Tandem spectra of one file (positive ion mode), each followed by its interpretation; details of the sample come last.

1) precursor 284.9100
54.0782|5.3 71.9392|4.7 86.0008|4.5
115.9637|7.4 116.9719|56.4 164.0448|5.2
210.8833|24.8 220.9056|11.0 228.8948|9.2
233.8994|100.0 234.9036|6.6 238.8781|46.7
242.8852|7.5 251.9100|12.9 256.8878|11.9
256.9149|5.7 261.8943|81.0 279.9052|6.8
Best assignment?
Likely inorganic or metal-containing ion. Elutes at 7.9 min.

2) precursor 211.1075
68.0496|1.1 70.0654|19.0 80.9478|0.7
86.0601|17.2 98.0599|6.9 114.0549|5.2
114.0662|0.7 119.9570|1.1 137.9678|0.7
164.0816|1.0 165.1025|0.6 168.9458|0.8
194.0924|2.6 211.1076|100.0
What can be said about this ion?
[M+H]+ of C10H14N2O3; a weak lead is Cyclic-Pro-hyp, O=C1C2CC(O)CN2C(=O)C2CCCN12 or something close to it. Elutes at 7.9 min.
Chance of each structure for C10H14N2O3 [M+H]+: Cyclic-Pro-hyp, O=C1C2CC(O)CN2C(=O)C2CCCN12: 0.61 | something else: 0.39
Peaks: m/z 68.0496 C4H6N+ | m/z 70.0654 C4H8N+ | m/z 86.0601 C4H8NO+ | m/z 98.0599 C5H8NO+ | m/z 114.0549 C5H8NO2+ loss of C5H7NO | m/z 211.1076 C10H15N2O3+ precursor

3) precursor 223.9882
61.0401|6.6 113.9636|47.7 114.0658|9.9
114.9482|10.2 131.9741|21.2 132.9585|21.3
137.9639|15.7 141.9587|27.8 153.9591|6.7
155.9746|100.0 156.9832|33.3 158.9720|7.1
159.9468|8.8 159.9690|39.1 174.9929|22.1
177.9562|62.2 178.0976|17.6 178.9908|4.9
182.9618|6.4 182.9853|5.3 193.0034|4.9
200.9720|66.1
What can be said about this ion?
Likely inorganic or metal-containing ion. Elutes at 7.8 min.

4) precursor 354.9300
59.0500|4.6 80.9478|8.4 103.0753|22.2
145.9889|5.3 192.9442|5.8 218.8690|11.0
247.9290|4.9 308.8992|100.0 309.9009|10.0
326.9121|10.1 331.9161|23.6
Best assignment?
Likely inorganic or metal-containing ion. Elutes at 7.8 min.

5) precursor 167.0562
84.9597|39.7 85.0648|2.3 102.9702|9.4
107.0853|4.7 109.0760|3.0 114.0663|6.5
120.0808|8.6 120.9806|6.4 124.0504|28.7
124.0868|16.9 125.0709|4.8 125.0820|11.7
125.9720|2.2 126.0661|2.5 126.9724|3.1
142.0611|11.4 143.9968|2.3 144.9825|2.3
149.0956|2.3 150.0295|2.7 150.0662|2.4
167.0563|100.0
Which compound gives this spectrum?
Likely formula C6H6N4O2 ([M+H]+, ion C6H7N4O2+). Elutes at 7.9 min.

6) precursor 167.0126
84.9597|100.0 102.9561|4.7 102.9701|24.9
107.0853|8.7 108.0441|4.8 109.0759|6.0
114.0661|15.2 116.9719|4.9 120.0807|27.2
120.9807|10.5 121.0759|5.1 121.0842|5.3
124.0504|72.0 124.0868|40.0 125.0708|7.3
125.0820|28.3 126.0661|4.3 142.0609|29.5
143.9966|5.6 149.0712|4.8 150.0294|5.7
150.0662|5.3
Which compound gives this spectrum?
Likely inorganic or metal-containing ion. A better scan would help confirm this. Elutes at 7.9 min.

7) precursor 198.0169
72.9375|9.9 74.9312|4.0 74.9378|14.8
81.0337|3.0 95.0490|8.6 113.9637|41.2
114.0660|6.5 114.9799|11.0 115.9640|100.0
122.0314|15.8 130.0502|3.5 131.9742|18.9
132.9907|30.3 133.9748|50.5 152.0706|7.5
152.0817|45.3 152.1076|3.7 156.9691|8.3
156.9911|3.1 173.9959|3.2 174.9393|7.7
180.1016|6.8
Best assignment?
Likely inorganic or metal-containing ion. A better scan would help confirm this. Elutes at 7.9 min.

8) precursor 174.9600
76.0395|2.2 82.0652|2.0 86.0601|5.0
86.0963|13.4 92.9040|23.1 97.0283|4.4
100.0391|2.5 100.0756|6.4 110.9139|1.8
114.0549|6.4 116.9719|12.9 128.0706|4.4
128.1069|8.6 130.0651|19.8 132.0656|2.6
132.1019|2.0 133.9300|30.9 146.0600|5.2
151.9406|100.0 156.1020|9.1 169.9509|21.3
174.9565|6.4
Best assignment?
Likely inorganic or metal-containing ion. A better scan would help confirm this. Elutes at 7.9 min.

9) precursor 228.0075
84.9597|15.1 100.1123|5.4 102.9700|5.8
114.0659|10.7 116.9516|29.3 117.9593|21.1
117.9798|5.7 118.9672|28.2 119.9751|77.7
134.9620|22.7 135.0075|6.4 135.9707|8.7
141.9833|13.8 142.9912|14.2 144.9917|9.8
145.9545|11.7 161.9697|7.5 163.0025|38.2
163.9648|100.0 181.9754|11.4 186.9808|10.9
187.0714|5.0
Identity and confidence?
Likely inorganic or metal-containing ion. Elutes at 7.8 min.

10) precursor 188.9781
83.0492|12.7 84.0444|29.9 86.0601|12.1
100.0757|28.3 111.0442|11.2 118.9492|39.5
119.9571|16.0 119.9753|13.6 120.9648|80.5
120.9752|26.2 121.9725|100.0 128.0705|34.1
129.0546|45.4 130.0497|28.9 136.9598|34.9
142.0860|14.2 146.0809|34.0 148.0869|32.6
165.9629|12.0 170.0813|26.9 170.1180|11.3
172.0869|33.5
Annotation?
Likely inorganic or metal-containing ion. A better scan would help confirm this. Elutes at 7.9 min.

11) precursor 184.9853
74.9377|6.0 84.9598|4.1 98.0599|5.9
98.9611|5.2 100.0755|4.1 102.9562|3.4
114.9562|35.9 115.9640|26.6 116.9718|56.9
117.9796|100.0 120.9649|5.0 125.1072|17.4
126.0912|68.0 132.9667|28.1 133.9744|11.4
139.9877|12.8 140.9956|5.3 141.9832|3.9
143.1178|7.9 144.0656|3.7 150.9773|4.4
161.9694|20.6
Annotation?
Likely inorganic or metal-containing ion. Elutes at 7.9 min.

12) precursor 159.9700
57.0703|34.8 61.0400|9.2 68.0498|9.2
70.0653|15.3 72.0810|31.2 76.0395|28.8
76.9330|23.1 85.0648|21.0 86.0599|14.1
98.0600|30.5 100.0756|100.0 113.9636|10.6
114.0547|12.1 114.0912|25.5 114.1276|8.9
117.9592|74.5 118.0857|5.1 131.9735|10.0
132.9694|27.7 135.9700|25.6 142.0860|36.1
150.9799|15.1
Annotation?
Neutral losses: C2H2O to 117.9592, CH2O2 to 113.9636. Formula: undetermined. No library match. Elutes at 7.9 min.

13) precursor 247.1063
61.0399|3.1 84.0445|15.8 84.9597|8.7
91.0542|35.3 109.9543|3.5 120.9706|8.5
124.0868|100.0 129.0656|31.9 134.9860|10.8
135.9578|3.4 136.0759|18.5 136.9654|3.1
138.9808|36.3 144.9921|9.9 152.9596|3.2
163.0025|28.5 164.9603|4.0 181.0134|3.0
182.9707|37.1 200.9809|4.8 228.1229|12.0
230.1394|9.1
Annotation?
The ion is C13H15N2O3+. Elutes at 7.8 min.

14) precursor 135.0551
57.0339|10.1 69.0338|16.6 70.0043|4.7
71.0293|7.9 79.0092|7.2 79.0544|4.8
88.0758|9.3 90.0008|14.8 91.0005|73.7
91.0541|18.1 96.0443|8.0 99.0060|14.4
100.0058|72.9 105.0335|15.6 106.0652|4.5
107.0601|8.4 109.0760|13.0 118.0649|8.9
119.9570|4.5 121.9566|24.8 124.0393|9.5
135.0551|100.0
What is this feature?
Best ion formula, uncertain: C7H7N2O+. Another ion of the same compound would help confirm this. Elutes at 7.8 min.

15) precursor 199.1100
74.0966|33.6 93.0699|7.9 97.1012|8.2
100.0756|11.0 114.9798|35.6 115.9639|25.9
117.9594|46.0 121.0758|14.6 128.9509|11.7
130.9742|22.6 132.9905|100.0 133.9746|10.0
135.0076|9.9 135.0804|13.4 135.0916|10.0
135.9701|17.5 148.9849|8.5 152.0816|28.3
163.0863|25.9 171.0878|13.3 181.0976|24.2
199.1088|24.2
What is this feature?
Fragments with one fitting formula: 135.0804 C9H11O+, 97.1012 C7H13+, 93.0699 C7H9+, 74.0966 C4H12N+. Formula: undetermined. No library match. Elutes at 7.8 min.

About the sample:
Organism: Homo sapiens
MS platform: Q Exactive
Preparation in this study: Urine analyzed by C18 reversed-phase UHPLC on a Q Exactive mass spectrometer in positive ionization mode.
Run details: method: C18 RP-UHPLC positive mode, Q Exactive; clinical group: type 1 diabetes; material: urine
Study: SEED Grants - - Urine
Tags: GNPS, Urine, SEED Grants, Metabolomics
